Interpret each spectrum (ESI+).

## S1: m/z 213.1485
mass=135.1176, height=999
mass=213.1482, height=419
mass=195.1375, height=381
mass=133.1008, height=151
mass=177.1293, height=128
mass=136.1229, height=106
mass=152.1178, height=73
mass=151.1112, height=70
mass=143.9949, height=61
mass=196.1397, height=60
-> The ion is C12H21O3+. This scan alone may not settle the call. Retention 156 s.

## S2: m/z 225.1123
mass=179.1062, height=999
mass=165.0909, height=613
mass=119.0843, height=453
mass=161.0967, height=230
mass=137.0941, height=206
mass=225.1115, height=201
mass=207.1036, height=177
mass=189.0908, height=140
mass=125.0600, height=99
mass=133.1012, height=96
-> The ion is C12H17O4+. This scan alone may not settle the call. (p = 0.98). Retention 157 s.
Annotated peaks: 125.0600 = C7H9O2+ | 133.1012 = C10H13+ | 161.0967 = C11H13O+ | 165.0909 = C10H13O2+ | 179.1062 = C11H15O2+ | 189.0908 = C12H13O2+ | 225.1115 = C12H17O4+ precursor

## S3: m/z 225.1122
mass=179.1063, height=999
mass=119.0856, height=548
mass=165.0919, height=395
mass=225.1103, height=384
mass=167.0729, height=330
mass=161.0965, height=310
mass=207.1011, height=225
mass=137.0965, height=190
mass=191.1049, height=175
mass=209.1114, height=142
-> Ion formula probably C12H17O4+. This scan alone may not settle the call. (p = 0.89). Retention 159 s.
Annotated peaks: 119.0856 = C9H11+ | 137.0965 = C9H13O+ | 161.0965 = C11H13O+ | 179.1063 = C11H15O2+ | 207.1011 = C12H15O3+ | 225.1103 = C12H17O4+ precursor

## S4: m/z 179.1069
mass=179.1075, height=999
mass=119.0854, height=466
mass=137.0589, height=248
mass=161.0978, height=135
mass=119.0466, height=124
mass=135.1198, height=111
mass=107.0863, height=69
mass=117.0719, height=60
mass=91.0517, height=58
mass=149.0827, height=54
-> The ion is C11H15O2+. Retention 159 s.

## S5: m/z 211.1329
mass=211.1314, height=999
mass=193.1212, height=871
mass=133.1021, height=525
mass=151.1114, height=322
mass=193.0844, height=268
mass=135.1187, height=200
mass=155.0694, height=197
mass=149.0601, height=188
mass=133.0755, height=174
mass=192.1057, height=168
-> The ion is C12H19O3+. Retention 160 s.

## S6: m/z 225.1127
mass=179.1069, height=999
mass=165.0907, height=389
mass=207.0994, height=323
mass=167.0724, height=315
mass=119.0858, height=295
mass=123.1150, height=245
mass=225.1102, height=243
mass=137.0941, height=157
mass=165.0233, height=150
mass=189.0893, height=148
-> Ion formula probably C12H17O4+. Retention 161 s.

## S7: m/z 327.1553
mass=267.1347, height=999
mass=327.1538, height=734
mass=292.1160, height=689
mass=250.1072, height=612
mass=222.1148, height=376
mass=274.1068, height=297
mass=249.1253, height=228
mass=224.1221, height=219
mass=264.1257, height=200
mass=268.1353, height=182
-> Ion formula probably C15H23N2O6+. This scan alone may not settle the call. Retention 161 s.

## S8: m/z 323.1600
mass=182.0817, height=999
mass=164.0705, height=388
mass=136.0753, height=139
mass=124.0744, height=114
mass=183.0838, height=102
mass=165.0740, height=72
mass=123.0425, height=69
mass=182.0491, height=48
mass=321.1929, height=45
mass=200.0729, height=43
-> Ion C16H23N2O5+, likely [M+H]+ of C16H22N2O5; structure open. This scan alone may not settle the call. (p = 0.74). Retention 163 s.
Annotated peaks: 136.0753 = C8H10NO+ | 164.0705 = C9H10NO2+ | 182.0817 = C9H12NO3+

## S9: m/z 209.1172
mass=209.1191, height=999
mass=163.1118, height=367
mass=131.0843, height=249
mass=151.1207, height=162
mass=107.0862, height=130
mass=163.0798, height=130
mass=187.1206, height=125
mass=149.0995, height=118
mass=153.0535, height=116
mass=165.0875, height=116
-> Mass differences fit CH2O2 to 163.1118, C4H8 to 153.0535. Low-mass fragments fit 163.1118 C11H15O+. Retention 163 s.

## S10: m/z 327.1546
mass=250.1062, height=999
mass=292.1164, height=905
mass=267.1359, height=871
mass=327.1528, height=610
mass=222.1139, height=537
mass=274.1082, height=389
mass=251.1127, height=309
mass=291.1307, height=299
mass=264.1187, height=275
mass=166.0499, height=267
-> The ion is C15H23N2O6+. This scan alone may not settle the call. Retention 165 s.

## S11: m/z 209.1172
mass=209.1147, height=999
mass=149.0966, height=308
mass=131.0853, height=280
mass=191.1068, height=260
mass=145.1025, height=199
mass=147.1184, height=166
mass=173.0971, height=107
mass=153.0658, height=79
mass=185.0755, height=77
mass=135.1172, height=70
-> Mass differences fit H2O to 191.1068, 2 H2O to 173.0971, C2H4O2 to 149.0966, C2H2O3 to 135.1172. Low-mass fragments fit 153.0658 C7H9N2O2+, 135.1172 C10H15+, 131.0853 C10H11+. Retention 165 s.

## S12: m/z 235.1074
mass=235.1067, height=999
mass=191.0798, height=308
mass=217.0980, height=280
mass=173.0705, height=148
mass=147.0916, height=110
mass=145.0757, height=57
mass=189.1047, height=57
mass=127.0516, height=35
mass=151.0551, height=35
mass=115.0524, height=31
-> The ion is C12H15N2O3+. This scan alone may not settle the call. Retention 166 s.

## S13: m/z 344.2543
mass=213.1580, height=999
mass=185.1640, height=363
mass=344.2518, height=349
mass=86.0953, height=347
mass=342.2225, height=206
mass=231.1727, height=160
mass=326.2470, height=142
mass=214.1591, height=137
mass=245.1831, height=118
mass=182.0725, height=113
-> Ion formula probably C17H34N3O4+. This scan alone may not settle the call. Retention 166 s.

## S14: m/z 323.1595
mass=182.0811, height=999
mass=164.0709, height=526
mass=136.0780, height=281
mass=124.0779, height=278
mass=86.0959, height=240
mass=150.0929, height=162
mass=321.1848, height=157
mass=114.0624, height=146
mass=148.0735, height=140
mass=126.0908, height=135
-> Ion formula probably C16H23N2O5+. (p = 0.59). Retention 166 s.
Possible structures for C16H22N2O5 [M+H]+ (probability): CC(C)CNC(=O)COC(=O)CN1C(=O)C2CC=CCC2C1=O 5% | CCC(C)C(NC(=O)COc1ccc(NC(C)=O)cc1)C(=O)O (in silico) 3% | CCC(C)NC(=O)COC(=O)CN1C(=O)C2CC=CCC2C1=O 3% | none of these 89%
Annotated peaks: 86.0959 = C5H12N+ | 126.0908 = C7H12NO+ | 164.0709 = C9H10NO2+ | 182.0811 = C9H12NO3+

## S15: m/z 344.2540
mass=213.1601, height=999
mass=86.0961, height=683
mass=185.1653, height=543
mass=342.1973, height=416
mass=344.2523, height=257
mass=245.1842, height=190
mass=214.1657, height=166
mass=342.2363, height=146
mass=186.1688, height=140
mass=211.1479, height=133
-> Ion C17H34N3O4+, likely [M+H]+ of C17H33N3O4; structure open. This scan alone may not settle the call. (p = 0.74). Retention 167 s.
Possible structures for C17H33N3O4 [M+H]+ (probability): Val-Ile-Ile, CCC(C)C(NC(=O)C(NC(=O)C(N)C(C)C)C(C)CC)C(=O)O 25% | Val-Ile-Leu, CCC(C)C(NC(=O)C(N)C(C)C)C(=O)NC(CC(C)C)C(=O)O 5% | Ile-Val-Ile, CCC(C)C(N)C(=O)NC(C(=O)NC(C(=O)O)C(C)CC)C(C)C 3% | Ile-Val-Leu, CCC(C)C(N)C(=O)NC(C(=O)NC(CC(C)C)C(=O)O)C(C)C 3% | Leu-Val-Ile, CCC(C)C(NC(=O)C(NC(=O)C(N)CC(C)C)C(C)C)C(=O)O 3% | none of these 61%
Annotated peaks: 86.0961 = C5H12N+ | 185.1653 = C10H21N2O+ | 211.1479 = C16H19+ | 213.1601 = C11H21N2O2+ | 344.2523 = C17H34N3O4+ precursor

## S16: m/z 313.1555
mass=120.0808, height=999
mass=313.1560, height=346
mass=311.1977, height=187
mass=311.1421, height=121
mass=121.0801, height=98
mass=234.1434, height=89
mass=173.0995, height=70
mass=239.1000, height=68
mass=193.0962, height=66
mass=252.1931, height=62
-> Ion C18H21N2O3+, likely [M+H]+ of C18H20N2O3; structure open. Likely class: Carboxylic acids and derivatives. (p = 0.73). Retention 167 s.
Possible structures for C18H20N2O3 [M+H]+ (probability): Phe-Phe, NC(Cc1ccccc1)C(=O)NC(Cc1ccccc1)C(=O)O 35% | none of these 65%
Annotated peaks: 120.0808 = C8H10N+ | 193.0962 = C10H13N2O2+ | 313.1560 = C18H21N2O3+ precursor

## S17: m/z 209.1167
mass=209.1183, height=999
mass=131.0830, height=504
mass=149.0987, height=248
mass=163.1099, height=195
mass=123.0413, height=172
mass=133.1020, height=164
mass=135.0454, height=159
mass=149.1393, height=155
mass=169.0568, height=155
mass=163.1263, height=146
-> The ion is C12H17O3+. This scan alone may not settle the call. Some main peaks are unassigned, so the spectrum may be mixed. Retention 167 s.

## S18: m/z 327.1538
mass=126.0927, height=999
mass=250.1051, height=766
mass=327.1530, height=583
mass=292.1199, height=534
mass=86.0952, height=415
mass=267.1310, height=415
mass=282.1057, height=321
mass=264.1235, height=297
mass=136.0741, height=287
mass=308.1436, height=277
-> Ion formula probably C15H23N2O6+. This scan alone may not settle the call. Retention 168 s.

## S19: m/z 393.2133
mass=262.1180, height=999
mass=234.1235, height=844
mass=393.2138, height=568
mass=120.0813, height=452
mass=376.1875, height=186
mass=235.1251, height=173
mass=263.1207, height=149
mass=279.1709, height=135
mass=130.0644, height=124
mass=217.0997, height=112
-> Ion C19H29N4O5+, likely [M+H]+ of C19H28N4O5; structure open. Likely class: Polypeptides. (p = 0.98). Retention 169 s.
Possible structures for C19H28N4O5 [M+H]+ (probability): Asn-Phe-Leu, CC(C)CC(NC(=O)C(Cc1ccccc1)NC(=O)C(N)CC(N)=O)C(=O)O 19% | Asn-Phe-Ile, CCC(C)C(NC(=O)C(Cc1ccccc1)NC(=O)C(N)CC(N)=O)C(=O)O 3% | none of these 78%
Annotated peaks: 120.0813 = C8H10N+ | 130.0644 = C9H8N+ | 234.1235 = C12H16N3O2+ | 262.1180 = C13H16N3O3+ | 279.1709 = C15H23N2O3+ | 376.1875 = C19H26N3O5+ | 393.2138 = C19H29N4O5+ precursor

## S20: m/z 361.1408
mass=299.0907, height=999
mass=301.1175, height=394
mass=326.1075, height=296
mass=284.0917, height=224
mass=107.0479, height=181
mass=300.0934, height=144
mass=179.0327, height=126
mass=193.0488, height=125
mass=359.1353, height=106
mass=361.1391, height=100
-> Ion formula probably C18H21N2O6+. This scan alone may not settle the call. (p = 0.78). Retention 169 s.
Annotated peaks: 179.0327 = C9H7O4+ | 193.0488 = C10H9O4+ | 284.0917 = C16H14NO4+ | 299.0907 = C17H15O5+ | 301.1175 = C16H17N2O4+ | 361.1391 = C18H21N2O6+ precursor

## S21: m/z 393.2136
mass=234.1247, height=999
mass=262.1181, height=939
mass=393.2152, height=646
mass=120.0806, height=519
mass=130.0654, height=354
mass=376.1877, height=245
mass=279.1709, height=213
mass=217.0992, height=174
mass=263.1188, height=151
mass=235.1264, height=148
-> Mass differences fit NH3 to 376.1877. Low-mass fragments fit 130.0654 C9H8N+, 120.0806 C8H10N+. Often a marker: 130.0654 (indole methylene), 120.0806 (phenylalanine immonium); isomers are possible. Ranked ion formulas (unconfirmed): C19H29N4O5+, score 0.20. Retention 170 s.

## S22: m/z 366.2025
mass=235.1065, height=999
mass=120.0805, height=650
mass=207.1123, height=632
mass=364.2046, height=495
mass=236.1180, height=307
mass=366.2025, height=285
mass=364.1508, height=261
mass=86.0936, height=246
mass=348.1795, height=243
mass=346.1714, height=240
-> Ion C18H28N3O5+, likely [M+H]+ of C18H27N3O5; structure open. Retention 170 s.

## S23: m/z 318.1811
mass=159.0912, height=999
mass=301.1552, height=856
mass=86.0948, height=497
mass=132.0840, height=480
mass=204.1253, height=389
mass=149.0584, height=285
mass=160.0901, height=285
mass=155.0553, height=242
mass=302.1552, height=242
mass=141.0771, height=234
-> Mass differences fit NH3 to 301.1552. Low-mass fragments fit 159.0912 C10H11N2+, 141.0771 C5H9N4O+. Often a marker: 159.0912 (tryptophan immonium); isomers are possible. Retention 173 s.

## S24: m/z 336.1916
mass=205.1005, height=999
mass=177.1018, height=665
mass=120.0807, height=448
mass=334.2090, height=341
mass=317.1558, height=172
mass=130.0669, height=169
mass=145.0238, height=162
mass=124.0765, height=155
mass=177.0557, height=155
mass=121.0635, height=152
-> Ion formula probably C17H26N3O4+. Retention 173 s.

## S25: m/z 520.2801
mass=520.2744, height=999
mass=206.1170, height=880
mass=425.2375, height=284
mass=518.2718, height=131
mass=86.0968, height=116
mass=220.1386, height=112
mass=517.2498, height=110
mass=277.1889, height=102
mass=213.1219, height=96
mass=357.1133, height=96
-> Low-mass fragments fit 86.0968 C5H12N+. Retention 174 s.

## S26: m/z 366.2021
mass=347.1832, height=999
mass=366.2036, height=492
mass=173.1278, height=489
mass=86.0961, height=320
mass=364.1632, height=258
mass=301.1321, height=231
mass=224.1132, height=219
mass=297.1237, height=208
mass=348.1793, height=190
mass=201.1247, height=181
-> Ion formula probably C18H28N3O5+. Retention 175 s.

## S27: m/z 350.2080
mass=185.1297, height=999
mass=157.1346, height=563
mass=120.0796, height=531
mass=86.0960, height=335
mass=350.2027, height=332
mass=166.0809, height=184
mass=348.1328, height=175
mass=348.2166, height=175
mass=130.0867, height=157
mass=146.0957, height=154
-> The ion is C18H28N3O4+. This scan alone may not settle the call. Retention 176 s.

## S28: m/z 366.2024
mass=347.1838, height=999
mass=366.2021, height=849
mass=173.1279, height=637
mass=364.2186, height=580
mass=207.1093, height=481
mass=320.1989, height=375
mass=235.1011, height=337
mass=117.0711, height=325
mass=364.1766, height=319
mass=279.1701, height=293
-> The ion is C18H28N3O5+. This scan alone may not settle the call. Retention 177 s.

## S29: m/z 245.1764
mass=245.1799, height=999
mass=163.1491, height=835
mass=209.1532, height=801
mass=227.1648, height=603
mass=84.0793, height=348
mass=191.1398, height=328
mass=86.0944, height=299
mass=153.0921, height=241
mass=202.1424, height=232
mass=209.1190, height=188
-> Mass differences fit H2O to 227.1648. Retention 180 s.

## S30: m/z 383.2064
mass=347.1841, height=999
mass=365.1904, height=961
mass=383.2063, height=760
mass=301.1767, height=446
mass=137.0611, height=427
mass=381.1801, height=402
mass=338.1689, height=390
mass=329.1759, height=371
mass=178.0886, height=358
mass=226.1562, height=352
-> Ion formula probably C20H31O7+. Some main peaks are unassigned, so the spectrum may be mixed. Retention 180 s.

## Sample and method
Organism: Mus musculus
Instrument: maXis
Study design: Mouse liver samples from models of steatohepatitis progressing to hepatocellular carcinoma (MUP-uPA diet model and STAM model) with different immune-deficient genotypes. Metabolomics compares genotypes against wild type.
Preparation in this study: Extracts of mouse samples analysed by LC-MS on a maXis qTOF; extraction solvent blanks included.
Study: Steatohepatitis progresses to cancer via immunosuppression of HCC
